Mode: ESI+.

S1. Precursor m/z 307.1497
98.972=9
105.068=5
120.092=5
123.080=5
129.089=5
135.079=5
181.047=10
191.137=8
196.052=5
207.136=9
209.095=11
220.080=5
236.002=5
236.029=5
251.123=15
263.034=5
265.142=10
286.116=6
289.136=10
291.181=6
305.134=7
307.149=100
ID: Tentative composition C15H24NaO5+. The call may need more than this one scan. Observed at 168 s.

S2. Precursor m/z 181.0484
95.014=2 = C5H3O2+ (loss of C4H6O2)
95.050=2 = C6H7O+ (loss of C3H2O3)
106.030=2
108.018=4
110.035=2
119.081=2
121.105=2
123.006=6
123.043=2 = C7H7O2+ (loss of C2H2O2)
123.078=2
125.060=2 = C7H9O2+ (loss of C2O2)
127.048=2
137.093=2
139.037=2 = C7H7O3+ (loss of C2H2O)
150.061=2
153.054=16 = C8H9O3+ (loss of CO)
154.055=2
155.102=2
156.040=2
168.077=2
171.063=6
181.050=100 = precursor
ID: Likely formula C9H8O4 ([M+H]+, ion C9H9O4+). A better scan would help confirm this. Observed at 169 s.
Candidates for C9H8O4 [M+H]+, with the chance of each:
COc1cc(C=O)cc2c1OCO2 (0.21)
5-hydroxy-7-methoxy-3H-1-benzofuran-2-one, COc1cc(O)cc2c1OC(=O)C2 (0.03)
none of these (0.76)

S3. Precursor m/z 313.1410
105.033=21 = C7H5O+
108.027=6
115.052=15 = C9H7+ (loss of C10H14O4)
125.062=6
149.060=100 = C9H9O2+ (loss of C10H12O2)
150.066=11
151.037=11 = C8H7O3+ (loss of C11H14O)
163.071=6
165.073=6
189.072=6
196.105=6
202.075=8
211.075=7 = C14H11O2+ (loss of C5H10O2)
237.089=15 = C16H13O2+ (loss of C3H8O2)
249.089=10 = C17H13O2+ (loss of C2H8O2)
277.122=20 = C19H17O2+ (loss of 2 H2O)
278.121=11
281.144=16
293.079=8
295.133=12 = C19H19O3+ (loss of H2O)
297.137=9
311.145=49
ID: Composition C19H21O4+; not identified further. A better scan would help confirm this. Observed at 164 s.

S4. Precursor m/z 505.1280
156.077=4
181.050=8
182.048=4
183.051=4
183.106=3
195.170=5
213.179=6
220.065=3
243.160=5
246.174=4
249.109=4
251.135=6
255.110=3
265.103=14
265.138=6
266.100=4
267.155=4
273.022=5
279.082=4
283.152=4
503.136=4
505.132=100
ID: Tentative composition C22H26NaO12+. This ion alone may not settle the call. Observed at 169 s.

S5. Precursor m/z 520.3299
177.111=22 = C8H17O4+ (piece *CCOCCOCCOCCO)
189.094=12
207.102=8 = C12H15O3+
219.098=22 = C13H15O3+
221.137=14 = C10H21O5+ (piece *CCOCCOCCOCCOCCO)
226.108=8 = C11H16NO4+
237.108=17 = C13H17O4+
259.155=10
265.103=10 = C14H17O5+
265.136=11
267.156=14 = C15H23O4+
277.097=12
281.134=20
309.188=9
337.101=10
351.070=7
415.260=10
424.281=8
503.305=100 = C22H47O12+ (loss of NH3)
503.359=8
504.305=19
520.332=48 = precursor
ID: Likely undecaethylene glycol, OCCOCCOCCOCCOCCOCCOCCOCCOCCOCCOCCO (C22H46O12, [M+NH4]+). Likely class: Organooxygen compounds. A better scan would help confirm this. Observed at 164 s.
Candidates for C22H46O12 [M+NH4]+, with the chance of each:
undecaethylene glycol, OCCOCCOCCOCCOCCOCCOCCOCCOCCOCCOCCO (0.76)
none of these (0.24)

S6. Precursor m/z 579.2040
107.052=5
167.070=41 = C9H11O3+
173.061=13
178.057=5
181.051=8 = C9H9O4+
197.022=5
205.085=8 = C12H13O3+
249.110=7 = C14H17O4+
267.154=12
283.149=7
337.105=12 = C20H17O5+
353.193=7 = C19H29O6+
365.136=12 = C22H21O5+
383.725=5
388.148=8
417.151=6 = C22H25O8+ (loss of C6H10O5)
425.080=7
425.199=5
490.126=5
561.971=5
577.166=5
579.204=100 = precursor
ID: Tentative composition C28H35O13+. This ion alone may not settle the call. Observed at 170 s.

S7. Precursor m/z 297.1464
115.055=10 = C9H7+ (loss of C10H14O3)
128.059=10
133.062=11 = C9H9O+ (loss of C10H12O2)
135.116=10 = C10H15+ (loss of C9H6O3)
165.065=11
181.088=10
190.078=14
191.085=10 = C15H11+ (loss of C4H10O3)
211.073=25 = C14H11O2+ (loss of C5H10O)
221.093=9 = C16H13O+ (loss of C3H8O2)
223.075=15 = C15H11O2+ (loss of C4H10O)
225.085=11
237.089=40 = C16H13O2+ (loss of C3H8O)
238.097=13
251.105=13 = C17H15O2+ (loss of C2H6O)
257.243=9
261.126=25 = C19H17O+ (loss of 2 H2O)
262.130=15
277.119=14
279.137=100 = C19H19O2+ (loss of H2O)
280.140=29
295.153=42
ID: Tentative composition C19H21O3+. A better scan would help confirm this. Observed at 166 s.

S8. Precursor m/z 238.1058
95.046=4
99.043=6 = C5H7O2+ (loss of C7H9NO2)
103.054=17 = C8H7+ (loss of C4H9NO4)
110.060=4
120.080=100 = C8H10N+ (loss of C4H6O4)
121.084=11
127.055=4
131.048=6 = C9H7O+ (loss of C3H9NO3)
133.033=4
145.064=4
161.096=6 = C11H13O+ (loss of CH3NO3)
166.085=19 = C9H12NO2+ (loss of C3H4O2)
167.084=4
169.128=4
181.085=5 = C10H13O3+ (loss of C2H3NO)
189.089=8
192.101=49 = C11H14NO2+ (loss of CH2O2)
193.105=17
218.102=5
219.103=9
220.094=6 = C12H14NO3+ (loss of H2O)
238.105=5 = precursor
ID: Likely formula C12H15NO4 ([M+H]+, ion C12H16NO4+). Observed at 165 s.
Candidates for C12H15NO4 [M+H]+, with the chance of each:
N-lactoyl-phenylalanine, CC(O)C(=O)NC(Cc1ccccc1)C(=O)O (0.22)
2-(ethoxycarbonylamino)-3-phenylpropanoic acid, CCOC(=O)NC(Cc1ccccc1)C(=O)O (0.06)
2-[(2-methoxyacetyl)amino]-3-phenylpropanoic acid, COCC(=O)NC(Cc1ccccc1)C(=O)O (0.04)
3-hydroxypropionyl phenylalanine, O=C(CCO)NC(Cc1ccccc1)C(=O)O (0.04)
none of these (0.64)

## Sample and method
Organism or sample type: Homo sapiens
Instrument: maXis
Preparation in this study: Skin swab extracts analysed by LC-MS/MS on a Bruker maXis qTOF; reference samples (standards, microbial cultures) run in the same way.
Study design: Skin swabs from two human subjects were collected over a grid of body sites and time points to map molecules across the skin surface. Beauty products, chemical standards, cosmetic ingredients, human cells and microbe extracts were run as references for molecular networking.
Material: skin swab
Data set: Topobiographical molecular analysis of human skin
